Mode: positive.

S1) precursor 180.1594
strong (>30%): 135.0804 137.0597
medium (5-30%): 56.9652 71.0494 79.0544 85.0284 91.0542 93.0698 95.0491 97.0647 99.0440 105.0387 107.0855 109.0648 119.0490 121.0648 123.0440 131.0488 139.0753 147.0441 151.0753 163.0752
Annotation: Unknown. Elutes at 0.6 min.

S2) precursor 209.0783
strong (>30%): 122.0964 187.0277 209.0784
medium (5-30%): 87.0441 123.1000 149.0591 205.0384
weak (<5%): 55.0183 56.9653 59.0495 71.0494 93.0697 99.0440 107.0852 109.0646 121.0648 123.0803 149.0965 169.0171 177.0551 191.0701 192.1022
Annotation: Composition C9H14NaO4+; not identified further. This ion alone may not settle the call. Elutes at 0.7 min.

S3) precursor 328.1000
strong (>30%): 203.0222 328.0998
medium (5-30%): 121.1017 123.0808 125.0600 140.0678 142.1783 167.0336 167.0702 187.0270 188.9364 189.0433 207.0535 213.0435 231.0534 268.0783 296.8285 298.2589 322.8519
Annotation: Ion formula probably C12H19NNaO8+. This scan alone may not settle the call. Elutes at 0.7 min.

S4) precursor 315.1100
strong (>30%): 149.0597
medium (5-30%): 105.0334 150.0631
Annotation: Formula candidates: C15H15N4O4+ (score 0.12, explains 94%). Elutes at 0.9 min.

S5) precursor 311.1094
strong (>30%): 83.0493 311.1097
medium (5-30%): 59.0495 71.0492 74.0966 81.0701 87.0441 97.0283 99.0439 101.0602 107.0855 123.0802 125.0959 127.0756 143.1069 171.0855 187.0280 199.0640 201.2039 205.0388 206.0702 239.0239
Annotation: By mass alone: 143.1069 C8H15O2+, 127.0756 C7H11O2+, 107.0855 C8H11+, 101.0602 C5H9O2+, 87.0441 C4H7O2+, 83.0493 C5H7O+, 81.0701 C6H9+, 74.0966 C4H12N+, 71.0492 C4H7O+, 59.0495 C3H7O+. Elutes at 0.9 min.

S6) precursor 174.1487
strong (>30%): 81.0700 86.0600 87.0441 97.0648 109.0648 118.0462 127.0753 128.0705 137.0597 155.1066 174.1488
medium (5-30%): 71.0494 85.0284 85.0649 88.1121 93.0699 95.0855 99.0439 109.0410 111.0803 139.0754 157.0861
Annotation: Ion C9H20NO2+, likely [M+H]+ of C9H19NO2; structure open. Elutes at 0.9 min.

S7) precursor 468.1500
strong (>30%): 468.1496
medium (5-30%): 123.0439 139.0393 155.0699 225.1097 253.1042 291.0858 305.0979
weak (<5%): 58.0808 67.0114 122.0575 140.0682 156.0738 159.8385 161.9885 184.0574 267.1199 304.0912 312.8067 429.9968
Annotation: Ion formula probably C21H26NO11+. This scan alone may not settle the call. Elutes at 1.3 min.

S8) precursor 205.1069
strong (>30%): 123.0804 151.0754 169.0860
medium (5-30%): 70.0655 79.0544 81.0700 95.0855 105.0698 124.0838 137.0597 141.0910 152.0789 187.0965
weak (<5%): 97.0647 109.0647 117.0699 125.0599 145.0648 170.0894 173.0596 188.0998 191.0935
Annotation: Precursor loses H2O to 187.0965, 2 H2O to 169.0860, 3 H2O to 151.0754, CH2O2 + H2O to 141.0910. By mass alone: 95.0855 C7H11+, 81.0700 C6H9+, 70.0655 C4H8N+. Elutes at 1.4 min.

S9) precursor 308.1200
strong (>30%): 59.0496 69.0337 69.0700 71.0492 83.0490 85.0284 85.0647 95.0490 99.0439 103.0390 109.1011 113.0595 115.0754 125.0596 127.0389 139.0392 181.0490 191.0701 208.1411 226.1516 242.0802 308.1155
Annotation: By mass alone: 139.0392 C7H7O3+, 103.0390 C4H7O3+, 85.0284 C4H5O2+, 69.0700 C5H9+, 69.0337 C4H5O+, 59.0496 C3H7O+. Elutes at 1.5 min.

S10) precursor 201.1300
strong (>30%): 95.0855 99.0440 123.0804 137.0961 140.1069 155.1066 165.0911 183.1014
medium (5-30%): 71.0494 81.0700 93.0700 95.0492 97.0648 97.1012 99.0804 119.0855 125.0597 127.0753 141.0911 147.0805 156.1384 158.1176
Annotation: By mass alone: 97.1012 C7H13+, 95.0855 C7H11+, 81.0700 C6H9+, 71.0494 C4H7O+. Elutes at 1.6 min.

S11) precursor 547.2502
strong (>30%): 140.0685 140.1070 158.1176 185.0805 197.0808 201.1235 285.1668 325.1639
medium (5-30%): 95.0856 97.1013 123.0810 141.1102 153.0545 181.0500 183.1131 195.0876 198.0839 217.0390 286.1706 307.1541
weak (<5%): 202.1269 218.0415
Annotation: By mass alone: 97.1013 C7H13+, 95.0856 C7H11+. Elutes at 1.6 min.

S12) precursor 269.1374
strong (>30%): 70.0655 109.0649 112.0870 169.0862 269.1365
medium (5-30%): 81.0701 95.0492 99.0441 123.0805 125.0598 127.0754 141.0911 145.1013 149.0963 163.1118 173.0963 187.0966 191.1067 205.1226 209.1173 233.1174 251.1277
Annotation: Precursor loses H2O to 251.1277, 2 H2O to 233.1174. By mass alone: 149.0963 C10H13O+, 145.1013 C11H13+, 109.0649 C7H9O+, 81.0701 C6H9+, 70.0655 C4H8N+. Often a marker: 70.0655 (proline immonium); isomers are possible. Elutes at 1.8 min.

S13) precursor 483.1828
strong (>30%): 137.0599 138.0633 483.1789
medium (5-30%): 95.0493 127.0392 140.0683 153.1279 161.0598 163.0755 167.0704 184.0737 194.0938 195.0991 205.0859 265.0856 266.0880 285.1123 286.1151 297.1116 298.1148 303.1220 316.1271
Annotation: By mass alone: 153.1279 C10H17O+, 127.0392 C6H7O3+, 95.0493 C6H7O+. Elutes at 1.9 min.

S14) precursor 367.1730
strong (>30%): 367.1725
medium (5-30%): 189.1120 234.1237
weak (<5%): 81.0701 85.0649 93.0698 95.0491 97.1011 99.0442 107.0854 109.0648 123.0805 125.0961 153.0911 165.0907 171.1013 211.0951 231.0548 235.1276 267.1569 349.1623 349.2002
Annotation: Ion formula probably C17H28NaO7+. Elutes at 1.9 min.
Fragment ions: 81.0701 C6H9+ | 85.0649 C5H9O+ | 93.0698 C7H9+ | 95.0491 C6H7O+ | 97.1011 C7H13+ | 99.0442 C5H7O2+ | 107.0854 C8H11+ | 109.0648 C7H9O+ | 153.0911 C9H13O2+ | 165.0907 C10H13O2+ | 171.1013 C9H15O3+ | 189.1120 C9H17O4+ | 211.0951 C9H16NaO4+ | 267.1569 C13H24NaO4+ | 349.1623 C17H26NaO6+ | 367.1725 C17H28NaO7+ (precursor)

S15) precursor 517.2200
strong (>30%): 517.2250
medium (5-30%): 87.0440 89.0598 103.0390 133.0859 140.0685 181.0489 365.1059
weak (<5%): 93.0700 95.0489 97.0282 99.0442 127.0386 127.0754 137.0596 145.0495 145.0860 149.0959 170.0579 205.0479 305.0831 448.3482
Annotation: By mass alone: 103.0390 C4H7O3+, 99.0442 C5H7O2+, 93.0700 C7H9+, 89.0598 C4H9O2+, 87.0440 C4H7O2+. Often a marker: 89.0598 (polyethylene glycol unit); isomers are possible. Elutes at 2.0 min.

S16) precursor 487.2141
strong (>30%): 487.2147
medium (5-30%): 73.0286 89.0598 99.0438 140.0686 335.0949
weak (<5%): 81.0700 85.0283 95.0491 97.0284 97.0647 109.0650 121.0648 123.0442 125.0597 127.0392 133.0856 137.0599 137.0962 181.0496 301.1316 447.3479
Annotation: Ion formula probably C21H36NaO11+. This scan alone may not settle the call. Elutes at 2.1 min.
Fragment ions: 73.0286 C3H5O2+ | 81.0700 C6H9+ | 85.0283 C4H5O2+ | 89.0598 C4H9O2+ | 95.0491 C6H7O+ | 97.0284 C5H5O2+ | 97.0647 C6H9O+ | 99.0438 C5H7O2+ | 109.0650 C7H9O+ | 121.0648 C8H9O+ | 123.0442 C7H7O2+ | 125.0597 C7H9O2+ | 127.0392 C6H7O3+ | 133.0856 C6H13O3+ | 137.0599 C8H9O2+ | 137.0962 C9H13O+ | 181.0496 C9H9O4+ | 335.0949 C11H20NaO10+ | 487.2147 C21H36NaO11+ (precursor)

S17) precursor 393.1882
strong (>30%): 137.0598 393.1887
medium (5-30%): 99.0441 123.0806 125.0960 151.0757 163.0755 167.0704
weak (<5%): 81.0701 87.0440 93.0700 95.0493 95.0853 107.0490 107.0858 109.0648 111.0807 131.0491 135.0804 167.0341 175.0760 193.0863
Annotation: Ion formula probably C19H30NaO7+. This ion alone may not settle the call. Elutes at 2.2 min.
Fragment ions: 81.0701 C6H9+ | 87.0440 C4H7O2+ | 93.0700 C7H9+ | 95.0493 C6H7O+ | 95.0853 C7H11+ | 99.0441 C5H7O2+ | 107.0490 C7H7O+ | 107.0858 C8H11+ | 109.0648 C7H9O+ | 111.0807 C7H11O+ | 131.0491 C9H7O+ | 135.0804 C9H11O+ | 137.0598 C8H9O2+ | 151.0757 C9H11O2+ | 163.0755 C10H11O2+ | 167.0341 C8H7O4+ | 167.0704 C9H11O3+ | 175.0760 C11H11O2+ | 193.0863 C11H13O3+ | 393.1887 C19H30NaO7+ (precursor)

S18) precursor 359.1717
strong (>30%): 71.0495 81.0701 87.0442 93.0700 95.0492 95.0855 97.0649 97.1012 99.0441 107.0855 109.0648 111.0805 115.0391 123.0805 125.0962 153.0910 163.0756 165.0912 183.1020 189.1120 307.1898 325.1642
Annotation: By mass alone: 115.0391 C5H7O3+, 107.0855 C8H11+, 97.1012 C7H13+, 95.0855 C7H11+, 93.0700 C7H9+, 87.0442 C4H7O2+, 81.0701 C6H9+, 71.0495 C4H7O+. Formula candidates: C18H23N4O4+ (score 0.42, explains 95%); C17H27O8+ (score 0.16, explains 95%). Elutes at 2.5 min.

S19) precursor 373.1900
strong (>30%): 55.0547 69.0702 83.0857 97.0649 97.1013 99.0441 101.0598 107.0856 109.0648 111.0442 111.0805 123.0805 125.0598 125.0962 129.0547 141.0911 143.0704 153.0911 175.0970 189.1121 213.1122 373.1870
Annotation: By mass alone: 143.0704 C7H11O3+, 125.0598 C7H9O2+, 111.0442 C6H7O2+, 107.0856 C8H11+, 97.1013 C7H13+, 83.0857 C6H11+, 69.0702 C5H9+, 55.0547 C4H7+. Formula candidates: C16H29N4O4S+ (score 0.14, explains 100%). Elutes at 2.6 min.

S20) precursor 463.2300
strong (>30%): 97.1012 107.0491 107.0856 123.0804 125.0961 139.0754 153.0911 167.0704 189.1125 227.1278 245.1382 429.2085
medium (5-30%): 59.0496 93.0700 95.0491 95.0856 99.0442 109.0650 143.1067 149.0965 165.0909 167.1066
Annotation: Ion C25H35O8+, likely [M+H]+ of C25H34O8; structure open. Elutes at 2.6 min.
Fragment ions: 59.0496 C3H7O+ | 93.0700 C7H9+ | 95.0491 C6H7O+ | 95.0856 C7H11+ | 97.1012 C7H13+ | 99.0442 C5H7O2+ | 107.0491 C7H7O+ | 107.0856 C8H11+ | 109.0650 C7H9O+ | 139.0754 C8H11O2+ | 143.1067 C8H15O2+ | 149.0965 C10H13O+ | 153.0911 C9H13O2+ | 165.0909 C10H13O2+ | 167.0704 C9H11O3+ | 167.1066 C10H15O2+ | 189.1125 C9H17O4+ | 227.1278 C12H19O4+ | 245.1382 C12H21O5+

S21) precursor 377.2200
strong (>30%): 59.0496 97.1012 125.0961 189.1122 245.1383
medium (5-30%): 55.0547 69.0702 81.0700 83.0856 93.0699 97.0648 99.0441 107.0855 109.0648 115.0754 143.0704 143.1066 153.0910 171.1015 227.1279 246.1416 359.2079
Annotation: Formula candidates: C17H34N2O5P+ (score 0.66, explains 100%). Top candidate: [M+H]+ of C17H33N2O5P. Assuming C17H34N2O5P+: assigned ions: 359.2079 C17H32N2O4P+, 153.0910 C9H13O2+, 143.1066 C8H15O2+, 115.0754 C6H11O2+, 109.0648 C7H9O+, 107.0855 C8H11+, 99.0441 C5H7O2+, 97.1012 C7H13+, 97.0648 C6H9O+, 93.0699 C7H9+, 83.0856 C6H11+, 81.0700 C6H9+, 69.0702 C5H9+, 59.0496 C3H7O+, 55.0547 C4H7+. Elutes at 2.6 min.

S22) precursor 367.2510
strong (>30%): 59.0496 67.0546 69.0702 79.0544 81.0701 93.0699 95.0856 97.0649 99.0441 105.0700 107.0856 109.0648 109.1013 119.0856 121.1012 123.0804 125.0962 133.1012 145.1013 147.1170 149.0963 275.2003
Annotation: By mass alone: 149.0963 C10H13O+, 147.1170 C11H15+, 145.1013 C11H13+, 133.1012 C10H13+, 119.0856 C9H11+, 109.1013 C8H13+, 107.0856 C8H11+, 105.0700 C8H9+, 95.0856 C7H11+, 93.0699 C7H9+, 81.0701 C6H9+, 79.0544 C6H7+, 69.0702 C5H9+, 67.0546 C5H7+, 59.0496 C3H7O+. Formula candidates: C20H36N2O2P+ (score 0.28, explains 100%). Elutes at 2.7 min.

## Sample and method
Sample origin: Homo sapiens
MS platform: Q Exactive
This injection: material: oral cavity swab; extract: ethanol-water (9:1); method: C18 reverse phase, positive ESI, Q Exactive; time: day 7
